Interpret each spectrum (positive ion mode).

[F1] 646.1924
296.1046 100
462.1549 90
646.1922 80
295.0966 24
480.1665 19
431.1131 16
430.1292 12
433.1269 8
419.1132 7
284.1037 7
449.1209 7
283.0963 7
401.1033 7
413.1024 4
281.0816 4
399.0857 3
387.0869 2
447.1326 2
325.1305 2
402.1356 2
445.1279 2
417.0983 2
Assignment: Ranked ion formulas (unconfirmed): C34H32NO12+ (96% of fragment height). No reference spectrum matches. It comes off at 262 s.

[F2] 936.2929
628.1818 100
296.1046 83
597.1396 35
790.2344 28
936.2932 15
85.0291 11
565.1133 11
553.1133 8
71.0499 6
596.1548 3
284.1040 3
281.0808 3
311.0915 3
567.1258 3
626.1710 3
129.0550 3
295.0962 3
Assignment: Neutral losses: C6H10O4 to 790.2344. Small ions: 85.0291 C4H5O2+, 71.0499 C4H7O+. Formula: undetermined. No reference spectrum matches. It comes off at 263 s.

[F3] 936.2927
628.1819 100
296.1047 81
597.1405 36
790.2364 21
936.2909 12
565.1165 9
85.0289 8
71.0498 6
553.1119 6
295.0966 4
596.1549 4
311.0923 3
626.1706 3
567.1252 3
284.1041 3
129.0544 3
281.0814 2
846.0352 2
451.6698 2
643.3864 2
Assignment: Neutral losses: C6H10O4 to 790.2364. Small ions: 85.0289 C4H5O2+, 71.0498 C4H7O+. Formula: undetermined. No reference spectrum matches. It comes off at 264 s.

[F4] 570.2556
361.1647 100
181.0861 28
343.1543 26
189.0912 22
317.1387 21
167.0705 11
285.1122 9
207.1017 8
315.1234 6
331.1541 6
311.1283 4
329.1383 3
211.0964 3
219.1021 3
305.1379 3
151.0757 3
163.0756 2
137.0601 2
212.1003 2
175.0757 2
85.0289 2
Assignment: Tentatively COc1cc(C2Oc3c(OC)cc(CCCO)cc3C2COC2OC(CO)C(O)C(O)C2O)cc(OC)c1O or a related isomer (C27H36O12, [M+NH4]+). It comes off at 264 s.
Fragment ions: m/z 167.0705 C9H11O3+; m/z 181.0861 C10H13O3+; m/z 189.0912 C12H13O2+; m/z 207.1017 C12H15O3+; m/z 285.1122 C17H17O4+; m/z 311.1283 C19H19O4+; m/z 315.1234 C18H19O5+; m/z 317.1387 C18H21O5+; m/z 331.1541 C19H23O5+; m/z 343.1543 C20H23O5+; m/z 361.1647 C20H25O6+

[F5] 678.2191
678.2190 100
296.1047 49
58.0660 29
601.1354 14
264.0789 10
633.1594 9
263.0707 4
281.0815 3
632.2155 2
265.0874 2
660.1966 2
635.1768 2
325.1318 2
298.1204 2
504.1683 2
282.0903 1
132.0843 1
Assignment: Ranked ion formulas (unconfirmed): C35H36NO13+ (87% of fragment height). If right, neutral C35H35NO13, [M+H]+. Under C35H36NO13+: assigned ions: 633.1594 C33H29O13+, 632.2155 C34H34NO11+, 601.1354 C32H25O12+, 281.0815 C17H13O4+, 265.0874 C17H13O3+, 263.0707 C17H11O3+, 58.0660 C3H8N+. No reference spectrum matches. It comes off at 264 s.

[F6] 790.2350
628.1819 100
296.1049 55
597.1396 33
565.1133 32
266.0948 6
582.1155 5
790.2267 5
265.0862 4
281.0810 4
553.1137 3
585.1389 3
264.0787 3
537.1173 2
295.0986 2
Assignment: Best ion formula, uncertain: C33H44NO21+. This ion alone may not settle the call. It comes off at 265 s.
Fragment ions: m/z 265.0862 C17H13O3+; m/z 296.1049 C18H16O4+•; m/z 565.1133 C17H27NO20+•; m/z 582.1155 C17H28NO21+; m/z 597.1396 C18H31NO21+•; m/z 628.1819 C31H32O14+•

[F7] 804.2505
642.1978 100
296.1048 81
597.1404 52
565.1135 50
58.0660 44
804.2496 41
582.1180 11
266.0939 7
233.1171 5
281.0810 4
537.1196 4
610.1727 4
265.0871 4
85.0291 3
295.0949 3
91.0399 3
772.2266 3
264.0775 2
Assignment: Neutral losses: C6H10O5 to 642.1978. Small ions: 58.0660 C3H8N+. Formula: undetermined. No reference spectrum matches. It comes off at 266 s.

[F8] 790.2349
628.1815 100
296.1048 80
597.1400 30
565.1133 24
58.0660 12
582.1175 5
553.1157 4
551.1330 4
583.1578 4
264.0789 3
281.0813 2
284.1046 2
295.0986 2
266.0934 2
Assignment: Neutral losses: C6H10O5 to 628.1815. Small ions: 58.0660 C3H8N+. Formula: undetermined. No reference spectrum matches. It comes off at 267 s.

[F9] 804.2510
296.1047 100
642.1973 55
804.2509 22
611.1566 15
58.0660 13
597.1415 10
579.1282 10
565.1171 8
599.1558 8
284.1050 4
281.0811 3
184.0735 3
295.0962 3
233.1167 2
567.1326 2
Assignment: Neutral losses: C6H10O5 to 642.1973. Small ions: 58.0660 C3H8N+. Formula: undetermined. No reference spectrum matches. It comes off at 267 s.

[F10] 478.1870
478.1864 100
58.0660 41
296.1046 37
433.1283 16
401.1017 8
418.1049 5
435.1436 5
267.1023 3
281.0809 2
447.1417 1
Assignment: Neutral losses: C2H7N to 433.1283. Ranked ion formulas (unconfirmed): C27H28NO7+ (90% of fragment height). If right, neutral C27H27NO7, [M+H]+. Under C27H28NO7+: main product ions: 435.1436 C25H23O7+, 433.1283 C25H21O7+, 401.1017 C24H17O6+, 281.0809 C17H13O4+, 267.1023 C17H15O3+, 58.0660 C3H8N+. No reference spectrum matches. It comes off at 269 s.

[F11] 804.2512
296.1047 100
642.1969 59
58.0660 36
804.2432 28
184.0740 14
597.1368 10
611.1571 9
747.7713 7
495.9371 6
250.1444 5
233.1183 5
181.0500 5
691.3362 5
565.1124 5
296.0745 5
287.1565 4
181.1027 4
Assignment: Neutral losses: C6H10O5 to 642.1969. Small ions: 58.0660 C3H8N+. Formula: undetermined. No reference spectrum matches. It comes off at 269 s.

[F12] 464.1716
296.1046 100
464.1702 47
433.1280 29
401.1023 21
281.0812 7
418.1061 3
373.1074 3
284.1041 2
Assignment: Ranked ion formulas (unconfirmed): C26H26NO7+ (87% of fragment height). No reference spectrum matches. It comes off at 269 s.

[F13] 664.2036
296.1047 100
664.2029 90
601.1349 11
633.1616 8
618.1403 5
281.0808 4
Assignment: Ranked ion formulas (unconfirmed): C34H34NO13+ (97% of fragment height). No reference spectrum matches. It comes off at 269 s.

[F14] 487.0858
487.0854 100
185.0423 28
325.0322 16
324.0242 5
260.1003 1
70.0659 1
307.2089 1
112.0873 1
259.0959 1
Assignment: Tentatively Hyperoside, O=c1c(OC2OC(CO)C(O)C(O)C2O)c(-c2ccc(O)c(O)c2)oc2cc(O)cc(O)c12 or a related isomer (C21H20O12, [M+Na]+). It comes off at 270 s.
Fragment ions: m/z 185.0423 C6H10NaO5+; m/z 324.0242 C15H9NaO7+•; m/z 325.0322 C15H10NaO7+ (loss of C6H10O5); m/z 487.0854 C21H20NaO12+ precursor
Possible structures for C21H20O12 [M+Na]+ (probability): Hyperoside, O=c1c(OC2OC(CO)C(O)C(O)C2O)c(-c2ccc(O)c(O)c2)oc2cc(O)cc(O)c12: 0.65; Isoquercitroside, O=c1c(OC2OC(C(O)CO)C(O)C2O)c(-c2ccc(O)c(O)c2)oc2cc(O)cc(O)c12: 0.08; none of these: 0.27

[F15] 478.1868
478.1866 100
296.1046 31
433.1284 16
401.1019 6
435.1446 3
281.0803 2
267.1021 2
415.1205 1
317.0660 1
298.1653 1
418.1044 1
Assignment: Neutral losses: C2H7N to 433.1284. Ranked ion formulas (unconfirmed): C27H28NO7+ (97% of fragment height). If right, neutral C27H27NO7, [M+H]+. Under C27H28NO7+: fragment formulas: 435.1446 C25H23O7+, 433.1284 C25H21O7+, 401.1019 C24H17O6+, 281.0803 C17H13O4+, 267.1021 C17H15O3+. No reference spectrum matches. It comes off at 271 s.

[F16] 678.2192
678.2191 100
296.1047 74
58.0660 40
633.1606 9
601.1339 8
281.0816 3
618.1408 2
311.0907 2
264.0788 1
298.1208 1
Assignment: Neutral losses: C2H7N to 633.1606. Small ions: 58.0660 C3H8N+. Ranked ion formulas (unconfirmed): C35H36NO13+ (100% of fragment height). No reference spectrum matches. It comes off at 271 s.

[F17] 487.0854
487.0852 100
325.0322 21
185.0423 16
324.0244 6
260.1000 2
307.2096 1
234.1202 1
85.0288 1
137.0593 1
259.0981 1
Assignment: Tentatively Hyperoside, O=c1c(OC2OC(CO)C(O)C(O)C2O)c(-c2ccc(O)c(O)c2)oc2cc(O)cc(O)c12 or a related isomer (C21H20O12, [M+Na]+). It comes off at 272 s.
Fragment ions: m/z 185.0423 C6H10NaO5+; m/z 324.0244 C15H9NaO7+•; m/z 325.0322 C15H10NaO7+ (loss of C6H10O5); m/z 487.0852 C21H20NaO12+ precursor
Possible structures for C21H20O12 [M+Na]+ (probability): Hyperoside, O=c1c(OC2OC(CO)C(O)C(O)C2O)c(-c2ccc(O)c(O)c2)oc2cc(O)cc(O)c12: 0.64; Isoquercitroside, O=c1c(OC2OC(C(O)CO)C(O)C2O)c(-c2ccc(O)c(O)c2)oc2cc(O)cc(O)c12: 0.08; none of these: 0.28

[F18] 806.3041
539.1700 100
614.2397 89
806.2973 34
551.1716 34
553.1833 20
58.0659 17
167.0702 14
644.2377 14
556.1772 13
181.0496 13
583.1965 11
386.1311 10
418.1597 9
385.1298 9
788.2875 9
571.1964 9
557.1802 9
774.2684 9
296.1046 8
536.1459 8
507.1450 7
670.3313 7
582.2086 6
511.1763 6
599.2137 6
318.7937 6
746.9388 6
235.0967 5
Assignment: Best ion formula, uncertain: C33H53NNaO20+. This ion alone may not settle the call. It comes off at 274 s.
Fragment ions: m/z 58.0659 C3H8N+; m/z 167.0702 C9H11O3+; m/z 181.0496 C9H9O4+; m/z 235.0967 C13H15O4+; m/z 385.1298 C21H21O7+; m/z 386.1311 C13H24NO12+; m/z 418.1597 C32H20N+; m/z 551.1716 C24H32NaO13+; m/z 556.1772 C23H33NaO14+•; m/z 599.2137 C22H40NaO17+; m/z 670.3313 C29H52NO16+ (loss of C4HNaO4); m/z 806.2973 C33H53NNaO20+ precursor

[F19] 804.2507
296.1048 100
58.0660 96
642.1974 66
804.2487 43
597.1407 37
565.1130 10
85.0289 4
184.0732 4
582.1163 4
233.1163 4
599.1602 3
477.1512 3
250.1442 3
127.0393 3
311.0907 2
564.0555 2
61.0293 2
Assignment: Neutral losses: C6H10O5 to 642.1974. Small ions: 58.0660 C3H8N+. Formula: undetermined. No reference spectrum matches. It comes off at 275 s.

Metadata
Organism: Berberis aquifolium
Instrument: Orbitrap Fusion
Study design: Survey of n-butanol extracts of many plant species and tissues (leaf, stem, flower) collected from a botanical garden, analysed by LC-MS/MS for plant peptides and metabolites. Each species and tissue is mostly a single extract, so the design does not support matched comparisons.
Material: leaf
Setting: botanical garden, adult live plants
Dataset: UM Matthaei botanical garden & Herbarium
Keywords: Plant peptides
